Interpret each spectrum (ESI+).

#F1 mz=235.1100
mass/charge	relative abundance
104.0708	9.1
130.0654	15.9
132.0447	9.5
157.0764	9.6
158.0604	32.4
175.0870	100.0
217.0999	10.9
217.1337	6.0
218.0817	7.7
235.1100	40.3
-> Precursor loses H2O to 217.0999. C12H15N2O3+; most likely C12H14N2O3 as [M+H]+. No structure assigned. (p = 0.85). RT = 181 s

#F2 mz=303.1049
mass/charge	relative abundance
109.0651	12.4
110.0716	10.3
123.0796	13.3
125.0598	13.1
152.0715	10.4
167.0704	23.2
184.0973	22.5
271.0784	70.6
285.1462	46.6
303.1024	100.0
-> Precursor loses CH4O to 271.0784. Small ions: 125.0598 C7H9O2+, 110.0716 C5H8N3+, 109.0651 C7H9O+. RT = 167 s

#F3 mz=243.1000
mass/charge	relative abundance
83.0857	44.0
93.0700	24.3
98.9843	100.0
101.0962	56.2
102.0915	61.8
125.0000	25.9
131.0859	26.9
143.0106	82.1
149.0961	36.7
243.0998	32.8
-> C8H20O6P+; most likely C8H19O6P as [M+H]+. No structure assigned. Class: Organic phosphoric acids and derivatives. This scan alone may not settle the call. (p = 0.76). RT = 174 s.
Ranked candidates for C8H19O6P [M+H]+: 2-butoxyethyl 2-hydroxyethyl hydrogen phosphate, CCCCOCCOP(=O)(O)OCCO (50%); none of these (50%)

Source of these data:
Sample origin: Pseudo-nitzschia delicatissima
MS platform: Q-Exactive
Material: culture dissolved organic matter
Extract: unfiltered
Data set: Pseudonitzschia Metabolomes
Repository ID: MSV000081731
